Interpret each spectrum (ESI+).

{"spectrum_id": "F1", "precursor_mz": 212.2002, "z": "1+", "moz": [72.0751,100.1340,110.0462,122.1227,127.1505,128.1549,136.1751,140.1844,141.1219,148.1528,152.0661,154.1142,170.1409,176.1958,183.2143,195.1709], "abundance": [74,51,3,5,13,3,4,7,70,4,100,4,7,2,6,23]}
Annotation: Tentative composition C13H26NO+. Some main peaks are unassigned, so the spectrum may be mixed. RT 4999 s.

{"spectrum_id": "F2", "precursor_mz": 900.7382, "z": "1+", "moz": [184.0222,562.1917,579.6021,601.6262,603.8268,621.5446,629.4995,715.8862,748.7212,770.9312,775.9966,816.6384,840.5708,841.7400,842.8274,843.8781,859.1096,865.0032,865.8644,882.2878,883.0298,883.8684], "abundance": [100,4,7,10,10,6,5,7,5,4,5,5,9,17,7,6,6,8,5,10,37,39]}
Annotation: Tentative composition C52H103NO8P+. A better scan would help confirm this. RT 4969 s.

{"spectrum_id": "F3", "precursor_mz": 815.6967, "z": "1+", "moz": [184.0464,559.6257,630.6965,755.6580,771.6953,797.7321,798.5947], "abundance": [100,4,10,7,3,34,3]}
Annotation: Tentative composition C47H96N2O6P+. RT 4959 s.

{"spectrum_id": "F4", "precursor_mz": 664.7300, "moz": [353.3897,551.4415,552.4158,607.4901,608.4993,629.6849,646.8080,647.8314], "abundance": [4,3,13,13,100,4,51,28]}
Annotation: Likely inorganic or metal-containing ion. A better scan would help confirm this. RT 4974 s.

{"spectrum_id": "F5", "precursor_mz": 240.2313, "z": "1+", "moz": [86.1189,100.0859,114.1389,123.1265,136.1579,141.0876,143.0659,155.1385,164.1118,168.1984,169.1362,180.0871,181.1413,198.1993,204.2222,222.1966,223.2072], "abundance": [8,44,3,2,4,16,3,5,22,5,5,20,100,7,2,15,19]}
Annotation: Tentative composition C15H30NO+. A better scan would help confirm this. Some main peaks are unassigned, so the spectrum may be mixed. RT 4957 s.

{"spectrum_id": "F6", "precursor_mz": 663.4500, "moz": [439.2023,495.2640,551.3270,607.3892,663.4534], "abundance": [6,74,100,48,9], "ion": ["C26H32O4P+","C30H40O4P+","C34H48O4P+","C38H56O4P+","precursor"]}
Annotation: Likely Tris(2,4-di-tert-butylphenyl)phosphate, CC(C)(C)c1ccc(OP(=O)(Oc2ccc(C(C)(C)C)cc2C(C)(C)C)Oc2ccc(C(C)(C)C)cc2C(C)(C)C)c(C(C)(C)C)c1 or a close isomer (C42H63O4P, [M+H]+). RT 4975 s.
Chance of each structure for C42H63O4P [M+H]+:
- Tris(2,4-di-tert-butylphenyl)phosphate, CC(C)(C)c1ccc(OP(=O)(Oc2ccc(C(C)(C)C)cc2C(C)(C)C)Oc2ccc(C(C)(C)C)cc2C(C)(C)C)c(C(C)(C)C)c1 (0.49)
- tris(3,5-ditert-butylphenyl) phosphate, CC(C)(C)c1cc(OP(=O)(Oc2cc(C(C)(C)C)cc(C(C)(C)C)c2)Oc2cc(C(C)(C)C)cc(C(C)(C)C)c2)cc(C(C)(C)C)c1 (0.04)
- not listed (0.47)

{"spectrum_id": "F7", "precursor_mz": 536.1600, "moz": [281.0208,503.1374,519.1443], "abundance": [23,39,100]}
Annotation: Likely siloxane background ion. A better scan would help confirm this. RT 5000 s.

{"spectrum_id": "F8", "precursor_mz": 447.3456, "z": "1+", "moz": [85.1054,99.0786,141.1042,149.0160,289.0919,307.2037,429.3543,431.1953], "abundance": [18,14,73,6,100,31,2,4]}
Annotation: Tentative composition C28H47O4+. A better scan would help confirm this. Some main peaks are unassigned, so the spectrum may be mixed. RT 4972 s.

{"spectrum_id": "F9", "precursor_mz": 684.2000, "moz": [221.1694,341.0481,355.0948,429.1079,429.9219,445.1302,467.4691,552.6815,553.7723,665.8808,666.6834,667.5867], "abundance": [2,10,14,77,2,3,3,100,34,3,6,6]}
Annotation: Likely siloxane background ion. A better scan would help confirm this. RT 4986 s.

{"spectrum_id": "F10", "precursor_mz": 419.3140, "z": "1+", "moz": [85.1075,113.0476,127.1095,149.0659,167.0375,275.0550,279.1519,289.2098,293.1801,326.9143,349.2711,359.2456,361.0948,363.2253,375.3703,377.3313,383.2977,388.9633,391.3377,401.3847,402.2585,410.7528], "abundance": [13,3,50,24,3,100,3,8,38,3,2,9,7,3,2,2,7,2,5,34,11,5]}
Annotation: Tentative composition C26H43O4+. A better scan would help confirm this. Some main peaks are unassigned, so the spectrum may be mixed. RT 4962 s.

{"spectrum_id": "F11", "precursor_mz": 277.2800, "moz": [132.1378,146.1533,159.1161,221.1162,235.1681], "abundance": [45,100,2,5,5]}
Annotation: No formula scored well. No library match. RT 4967 s.

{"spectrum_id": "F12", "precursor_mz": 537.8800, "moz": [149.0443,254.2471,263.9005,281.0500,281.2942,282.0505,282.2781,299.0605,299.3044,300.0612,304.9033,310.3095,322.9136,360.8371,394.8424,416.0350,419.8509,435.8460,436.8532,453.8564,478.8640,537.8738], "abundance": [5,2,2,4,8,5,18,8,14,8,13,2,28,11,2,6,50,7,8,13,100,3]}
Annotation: Likely inorganic or metal-containing ion. RT 4982 s.

{"spectrum_id": "F13", "precursor_mz": 760.5800, "moz": [183.9991,281.1660,282.0705,283.0381,343.0412,355.1227,417.1933,429.1738,430.1640,431.0982,503.2679,504.1452,505.1287,675.6202,700.7179,742.6973,743.6843], "abundance": [100,11,6,10,2,2,2,4,4,8,5,7,16,2,4,7,11], "ion": ["C3H7NO6P+","","","","","","","","","","","","","","","",""]}
Annotation: Tentative composition C42H83NO8P+. RT 4995 s.

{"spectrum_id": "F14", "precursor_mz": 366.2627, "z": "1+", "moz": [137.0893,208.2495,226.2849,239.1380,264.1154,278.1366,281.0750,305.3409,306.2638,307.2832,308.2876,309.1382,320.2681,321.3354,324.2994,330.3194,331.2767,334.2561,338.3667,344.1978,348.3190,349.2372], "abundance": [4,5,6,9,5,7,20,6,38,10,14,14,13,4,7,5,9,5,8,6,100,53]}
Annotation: Tentative composition C21H36NO4+. RT 4979 s.

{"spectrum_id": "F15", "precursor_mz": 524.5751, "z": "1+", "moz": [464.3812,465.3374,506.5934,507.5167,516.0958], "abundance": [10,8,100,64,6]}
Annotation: Tentative composition C35H74NO+. A better scan would help confirm this. RT 4967 s.

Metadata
Sample origin: Homo sapiens
Mass spectrometer: LTQ Orbitrap Velos
Preparation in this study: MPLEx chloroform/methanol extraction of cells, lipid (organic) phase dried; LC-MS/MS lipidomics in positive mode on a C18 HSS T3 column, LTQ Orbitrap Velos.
Material: primary lung fibroblasts
Time: 36 h
Method: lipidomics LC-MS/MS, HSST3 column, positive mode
Treatment: mock infection (control)
Title: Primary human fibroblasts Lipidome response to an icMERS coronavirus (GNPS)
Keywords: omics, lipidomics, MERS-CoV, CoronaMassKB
